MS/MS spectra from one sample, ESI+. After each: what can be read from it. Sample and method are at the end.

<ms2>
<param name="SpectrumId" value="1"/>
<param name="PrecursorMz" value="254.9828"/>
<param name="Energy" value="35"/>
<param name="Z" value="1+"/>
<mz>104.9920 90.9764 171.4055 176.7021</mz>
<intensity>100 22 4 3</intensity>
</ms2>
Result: Reads as salt cluster ion (C5H7O6Na4+). A better scan would help confirm this. RT = 638 s

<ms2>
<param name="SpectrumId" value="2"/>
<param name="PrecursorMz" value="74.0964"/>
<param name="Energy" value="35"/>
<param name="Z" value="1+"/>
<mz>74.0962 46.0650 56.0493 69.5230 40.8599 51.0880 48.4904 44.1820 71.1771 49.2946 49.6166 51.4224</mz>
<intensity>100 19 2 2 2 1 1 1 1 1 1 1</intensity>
<ion>"C4H12N+ (precursor)" "C2H8N+ loss of C2H4" "" "" "" "" "" "" "" "" "" ""</ion>
</ms2>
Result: Ion formula C4H12N+; adduct and structure open. Class: Organonitrogen compounds. Possibly formed in the source. RT = 638 s

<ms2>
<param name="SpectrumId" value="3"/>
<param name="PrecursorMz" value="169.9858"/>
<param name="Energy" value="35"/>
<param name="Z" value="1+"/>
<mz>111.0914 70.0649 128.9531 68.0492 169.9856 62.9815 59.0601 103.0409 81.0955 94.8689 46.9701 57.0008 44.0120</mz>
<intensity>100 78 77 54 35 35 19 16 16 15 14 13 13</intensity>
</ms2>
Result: No confident match or formula. RT = 638 s

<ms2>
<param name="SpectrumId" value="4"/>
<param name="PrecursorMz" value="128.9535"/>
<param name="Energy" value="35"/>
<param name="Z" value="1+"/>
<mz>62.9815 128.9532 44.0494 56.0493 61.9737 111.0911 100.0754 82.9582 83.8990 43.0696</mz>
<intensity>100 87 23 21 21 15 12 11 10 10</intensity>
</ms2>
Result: Unassigned. RT = 639 s

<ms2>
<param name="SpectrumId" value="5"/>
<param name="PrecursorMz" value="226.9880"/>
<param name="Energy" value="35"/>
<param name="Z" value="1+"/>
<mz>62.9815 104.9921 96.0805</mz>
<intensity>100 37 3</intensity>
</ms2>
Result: Reads as salt cluster ion (C4H7O5Na4+). RT = 639 s

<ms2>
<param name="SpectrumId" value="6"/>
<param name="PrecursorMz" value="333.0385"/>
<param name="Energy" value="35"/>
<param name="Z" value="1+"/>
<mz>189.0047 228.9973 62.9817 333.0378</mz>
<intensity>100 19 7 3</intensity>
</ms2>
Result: Tentative formulas, best first: C11H13N2O8S+ 0.80. If right, neutral C11H12N2O8S, [M+H]+. RT = 642 s

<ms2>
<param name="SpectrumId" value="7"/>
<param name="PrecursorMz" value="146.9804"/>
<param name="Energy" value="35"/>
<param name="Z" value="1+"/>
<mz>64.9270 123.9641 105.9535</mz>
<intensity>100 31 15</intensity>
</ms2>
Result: Likely inorganic or metal-containing ion. RT = 642 s

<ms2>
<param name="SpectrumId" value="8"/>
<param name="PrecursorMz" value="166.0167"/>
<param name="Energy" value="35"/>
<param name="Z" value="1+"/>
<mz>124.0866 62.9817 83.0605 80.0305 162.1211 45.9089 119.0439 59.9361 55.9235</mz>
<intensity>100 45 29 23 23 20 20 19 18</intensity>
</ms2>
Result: Unknown. RT = 644 s

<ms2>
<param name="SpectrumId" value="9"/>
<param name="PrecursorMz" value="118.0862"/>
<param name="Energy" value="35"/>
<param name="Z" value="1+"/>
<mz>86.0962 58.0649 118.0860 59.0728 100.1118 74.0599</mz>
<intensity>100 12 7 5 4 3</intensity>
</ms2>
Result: Ion formula C5H12NO2+; adduct and structure open. The spectrum may be mixed. RT = 645 s

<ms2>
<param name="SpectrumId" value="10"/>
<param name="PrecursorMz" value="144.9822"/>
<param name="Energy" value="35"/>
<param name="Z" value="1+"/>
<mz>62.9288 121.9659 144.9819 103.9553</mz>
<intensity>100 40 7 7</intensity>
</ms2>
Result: Likely inorganic or metal-containing ion. RT = 647 s

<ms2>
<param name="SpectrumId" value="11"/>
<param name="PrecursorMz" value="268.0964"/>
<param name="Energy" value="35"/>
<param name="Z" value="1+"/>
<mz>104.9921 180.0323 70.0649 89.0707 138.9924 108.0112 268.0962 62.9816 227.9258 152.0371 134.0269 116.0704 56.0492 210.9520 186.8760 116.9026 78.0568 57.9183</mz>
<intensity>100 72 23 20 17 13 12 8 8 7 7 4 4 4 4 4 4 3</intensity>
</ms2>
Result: Fragments with one fitting formula: 89.0707 C3H9N2O+, 70.0649 C4H8N+. Often a marker: 70.0649 (proline immonium); isomers are possible. RT = 650 s

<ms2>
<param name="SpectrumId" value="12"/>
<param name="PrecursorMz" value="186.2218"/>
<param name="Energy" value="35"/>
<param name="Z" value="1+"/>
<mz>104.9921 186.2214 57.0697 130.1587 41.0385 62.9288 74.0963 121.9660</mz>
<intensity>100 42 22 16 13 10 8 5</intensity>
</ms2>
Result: Ion formula C12H28N+; adduct and structure open. Much of the strong signal is not assigned to this ion. RT = 650 s

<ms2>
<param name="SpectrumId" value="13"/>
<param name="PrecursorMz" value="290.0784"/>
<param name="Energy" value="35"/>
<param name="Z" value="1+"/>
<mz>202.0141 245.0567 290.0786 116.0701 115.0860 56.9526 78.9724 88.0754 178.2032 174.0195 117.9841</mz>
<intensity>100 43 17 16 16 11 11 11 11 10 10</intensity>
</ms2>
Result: Precursor loses CH3NO to 245.0567. Fragments with one fitting formula: 116.0701 C5H10NO2+, 115.0860 C5H11N2O+, 88.0754 C4H10NO+. RT = 654 s

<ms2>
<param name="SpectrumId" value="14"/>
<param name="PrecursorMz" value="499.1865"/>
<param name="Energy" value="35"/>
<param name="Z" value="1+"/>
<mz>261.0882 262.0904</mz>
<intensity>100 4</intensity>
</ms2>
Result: Best ion formula, uncertain: C16H36N4NaO8S2+. RT = 656 s

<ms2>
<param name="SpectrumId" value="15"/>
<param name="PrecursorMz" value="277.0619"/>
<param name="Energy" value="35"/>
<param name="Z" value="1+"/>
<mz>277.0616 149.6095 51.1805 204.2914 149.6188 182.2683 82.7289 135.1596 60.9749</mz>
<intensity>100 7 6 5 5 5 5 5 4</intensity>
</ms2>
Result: Ion formula C8H18KN2O4S+; adduct and structure open. Another ion of the same compound would help confirm this. RT = 656 s

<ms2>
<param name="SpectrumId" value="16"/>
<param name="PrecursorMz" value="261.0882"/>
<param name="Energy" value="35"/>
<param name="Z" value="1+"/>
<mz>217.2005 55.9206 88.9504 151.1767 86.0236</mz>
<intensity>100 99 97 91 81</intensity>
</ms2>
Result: Ion formula C8H18N2NaO4S+; adduct and structure open. Another ion of the same compound would help confirm this. Much of the strong signal is not assigned to this ion. RT = 657 s

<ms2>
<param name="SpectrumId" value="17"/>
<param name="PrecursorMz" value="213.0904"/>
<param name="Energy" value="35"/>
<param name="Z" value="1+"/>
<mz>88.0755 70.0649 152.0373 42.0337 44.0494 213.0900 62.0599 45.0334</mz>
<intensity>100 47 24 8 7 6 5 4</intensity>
<ion>"C4H10NO+ (piece *CCNCCO)" "C4H8N+" "C4H10NO3S+ (piece *CCNCCS(=O)(=O)O)" "C2H4N+" "C2H6N+" "C6H17N2O4S+ (precursor)" "C2H8NO+" ""</ion>
</ms2>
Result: [M+H]+ of C6H16N2O4S, probably 2-[2-(2-hydroxyethylamino)ethylamino]ethanesulfonic acid, O=S(=O)(O)CCNCCNCCO. Class: Organic sulfonic acids and derivatives. RT = 658 s.
Ranked candidates for C6H16N2O4S [M+H]+: 2-[2-(2-hydroxyethylamino)ethylamino]ethanesulfonic acid, O=S(=O)(O)CCNCCNCCO (0.75); not listed (0.25)

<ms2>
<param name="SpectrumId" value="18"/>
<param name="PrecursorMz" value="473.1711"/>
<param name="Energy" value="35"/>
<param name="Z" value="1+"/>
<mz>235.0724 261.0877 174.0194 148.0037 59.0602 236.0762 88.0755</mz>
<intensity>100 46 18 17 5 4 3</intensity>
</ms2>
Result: Tentative formulas, best first: C22H30N2NaO6S+ 0.11. Fragments with one fitting formula: 59.0602 C2H7N2+. RT = 659 s

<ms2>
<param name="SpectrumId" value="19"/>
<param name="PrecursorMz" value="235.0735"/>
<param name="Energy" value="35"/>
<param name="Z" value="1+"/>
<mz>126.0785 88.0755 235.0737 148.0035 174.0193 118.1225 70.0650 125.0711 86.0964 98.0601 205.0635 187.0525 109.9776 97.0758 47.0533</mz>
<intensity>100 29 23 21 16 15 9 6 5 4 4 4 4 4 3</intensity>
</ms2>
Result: Fragments with one fitting formula: 125.0711 C6H9N2O+, 88.0755 C4H10NO+, 70.0650 C4H8N+. RT = 659 s

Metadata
Species: Homo sapiens
Instrument: Thermo Orbitrap Fusion Lumos Tribrid
Study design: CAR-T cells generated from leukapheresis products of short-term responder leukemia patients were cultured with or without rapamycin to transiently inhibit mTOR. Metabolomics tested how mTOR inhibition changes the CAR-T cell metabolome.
Run details: material: CAR-T cells; health: leukemia, short-term responder to CD19 CAR T therapy; treatment: rapamycin (mTOR inhibitor); method: HILIC positive mode
Project: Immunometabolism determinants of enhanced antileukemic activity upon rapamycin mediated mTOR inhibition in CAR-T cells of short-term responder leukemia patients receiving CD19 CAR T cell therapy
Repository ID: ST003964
